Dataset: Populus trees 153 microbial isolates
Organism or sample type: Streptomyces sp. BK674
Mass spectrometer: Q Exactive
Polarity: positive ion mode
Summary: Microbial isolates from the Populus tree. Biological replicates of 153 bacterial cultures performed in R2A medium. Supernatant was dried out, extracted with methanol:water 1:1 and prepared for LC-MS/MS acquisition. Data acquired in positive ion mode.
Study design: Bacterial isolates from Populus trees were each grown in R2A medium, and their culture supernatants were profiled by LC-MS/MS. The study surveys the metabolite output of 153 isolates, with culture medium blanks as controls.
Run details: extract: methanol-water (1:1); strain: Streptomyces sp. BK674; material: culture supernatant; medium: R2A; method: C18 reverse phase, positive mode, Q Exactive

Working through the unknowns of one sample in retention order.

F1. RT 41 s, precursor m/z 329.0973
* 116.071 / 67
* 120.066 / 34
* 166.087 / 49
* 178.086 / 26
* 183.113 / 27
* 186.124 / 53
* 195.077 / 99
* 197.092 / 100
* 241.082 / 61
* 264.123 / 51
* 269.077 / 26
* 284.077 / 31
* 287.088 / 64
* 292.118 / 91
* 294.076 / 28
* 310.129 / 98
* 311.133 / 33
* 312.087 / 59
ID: Ion formula probably C13H17N2O8+. Another ion of the same compound would help confirm this. Estimated probability 0.57.
Peak formulas, by exact mass: 116.071 C5H10NO2+ | 166.087 C9H12NO2+ | 178.086 C10H12NO2+ | 183.113 C9H15N2O2+ | 195.077 C9H11N2O3+ | 197.092 C9H13N2O3+ | 241.082 C10H13N2O5+ loss of C3H4O3 | 269.077 C11H13N2O6+ loss of C2H4O2 | 284.077 C12H14NO7+ loss of CH3NO | 287.088 C11H15N2O7+ loss of C2H2O

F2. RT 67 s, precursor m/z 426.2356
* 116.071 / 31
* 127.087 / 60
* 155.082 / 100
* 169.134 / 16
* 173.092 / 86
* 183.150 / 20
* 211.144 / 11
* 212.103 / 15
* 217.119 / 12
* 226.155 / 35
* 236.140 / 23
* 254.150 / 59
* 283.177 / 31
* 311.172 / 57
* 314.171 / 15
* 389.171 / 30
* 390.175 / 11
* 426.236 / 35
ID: Likely CC(C)C(NC(=O)C1CCCN1C(=O)CN)C(=O)NCC(=O)N1CCCC1C(=O)O or a close isomer (C19H31N5O6, [M+H]+). Class: Polypeptides. Estimated probability 0.72.
Candidates for C19H31N5O6 [M+H]+, with the chance of each: 0.72 CC(C)C(NC(=O)C1CCCN1C(=O)CN)C(=O)NCC(=O)N1CCCC1C(=O)O | 0.28 something else
Peak formulas, by exact mass: 116.071 C5H10NO2+ | 127.087 C6H11N2O+ | 155.082 C7H11N2O2+ | 169.134 C9H17N2O+ | 173.092 C7H13N2O3+ | 183.150 C10H19N2O+ | 211.144 C11H19N2O2+ | 212.103 C9H14N3O3+ | 217.119 C9H17N2O4+ | 226.155 C11H20N3O2+ | 236.140 C12H18N3O2+ | 254.150 C12H20N3O3+ | 283.177 C13H23N4O3+ | 311.172 C14H23N4O4+ | 314.171 C14H24N3O5+ | 426.236 C19H32N5O6+ (precursor)

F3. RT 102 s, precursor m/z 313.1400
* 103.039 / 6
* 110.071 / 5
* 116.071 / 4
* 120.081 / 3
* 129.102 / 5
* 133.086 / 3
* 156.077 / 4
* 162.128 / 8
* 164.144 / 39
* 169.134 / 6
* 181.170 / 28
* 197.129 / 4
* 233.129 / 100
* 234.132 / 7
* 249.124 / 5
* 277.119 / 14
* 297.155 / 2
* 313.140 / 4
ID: Ion formula probably C14H21N2O6+. The call may need more than this one scan. Estimated probability 0.65.
Peak formulas, by exact mass: 103.039 C4H7O3+ | 116.071 C5H10NO2+ | 162.128 C11H16N+ | 164.144 C11H18N+ | 169.134 C9H17N2O+ | 181.170 C11H21N2+ | 197.129 C10H17N2O2+ | 233.129 C13H17N2O2+ loss of CH4O4 | 249.124 C13H17N2O3+ loss of CH2O2 + H2O | 277.119 C14H17N2O4+ loss of 2 H2O | 313.140 C14H21N2O6+ (precursor)

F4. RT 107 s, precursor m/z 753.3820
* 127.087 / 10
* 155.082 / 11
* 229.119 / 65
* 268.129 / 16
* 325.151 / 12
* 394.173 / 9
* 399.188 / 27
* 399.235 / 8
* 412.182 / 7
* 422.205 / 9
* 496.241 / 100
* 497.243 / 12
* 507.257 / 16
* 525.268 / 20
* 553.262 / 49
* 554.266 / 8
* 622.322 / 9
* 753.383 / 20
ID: Low-mass fragments fit 155.082 C7H11N2O2+, 127.087 C6H11N2O+. Tentative formulas, best first: C38H53N6O10+ (score 0.26, explains 100%).

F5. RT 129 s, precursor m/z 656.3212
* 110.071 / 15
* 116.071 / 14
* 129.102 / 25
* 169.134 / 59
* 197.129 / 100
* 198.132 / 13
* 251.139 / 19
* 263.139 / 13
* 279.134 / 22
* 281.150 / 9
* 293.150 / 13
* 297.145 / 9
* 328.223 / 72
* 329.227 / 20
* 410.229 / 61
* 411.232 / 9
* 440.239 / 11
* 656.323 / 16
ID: Low-mass fragments fit 169.134 C9H17N2O+, 116.071 C5H10NO2+, 110.071 C5H8N3+.

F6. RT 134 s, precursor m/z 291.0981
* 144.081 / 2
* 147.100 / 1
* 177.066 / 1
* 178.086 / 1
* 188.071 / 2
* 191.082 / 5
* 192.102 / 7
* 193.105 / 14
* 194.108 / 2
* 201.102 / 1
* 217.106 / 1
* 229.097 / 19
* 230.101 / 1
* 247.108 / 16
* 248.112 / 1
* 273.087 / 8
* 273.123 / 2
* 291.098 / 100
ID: C14H15N2O5+; most likely C14H14N2O5 as [M+H]+. No structure assigned. Estimated probability 0.82.
Peak formulas, by exact mass: 144.081 C10H10N+ | 177.066 C9H9N2O2+ | 178.086 C10H12NO2+ | 188.071 C11H10NO2+ | 191.082 C10H11N2O2+ | 192.102 C11H14NO2+ loss of C3HNO3 | 201.102 C12H13N2O+ loss of C2H2O4 | 229.097 C13H13N2O2+ loss of CH2O3 | 247.108 C13H15N2O3+ loss of CO2 | 273.087 C14H13N2O4+ loss of H2O | 291.098 C14H15N2O5+ (precursor)

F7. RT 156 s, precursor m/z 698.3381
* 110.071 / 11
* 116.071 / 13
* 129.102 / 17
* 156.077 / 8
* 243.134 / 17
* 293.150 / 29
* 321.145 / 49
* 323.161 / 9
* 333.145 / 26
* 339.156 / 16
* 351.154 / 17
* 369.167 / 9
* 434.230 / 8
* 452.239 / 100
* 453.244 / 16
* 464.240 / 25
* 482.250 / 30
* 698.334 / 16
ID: Low-mass fragments fit 156.077 C6H10N3O2+, 116.071 C5H10NO2+, 110.071 C5H8N3+.

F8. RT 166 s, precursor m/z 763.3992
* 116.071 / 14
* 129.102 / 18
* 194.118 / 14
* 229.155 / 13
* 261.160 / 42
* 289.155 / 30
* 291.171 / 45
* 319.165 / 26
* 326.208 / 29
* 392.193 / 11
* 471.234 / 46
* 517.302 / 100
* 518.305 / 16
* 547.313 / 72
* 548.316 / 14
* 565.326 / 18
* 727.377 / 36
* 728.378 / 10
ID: Neutral losses: 2 H2O to 727.377. Low-mass fragments fit 116.071 C5H10NO2+.
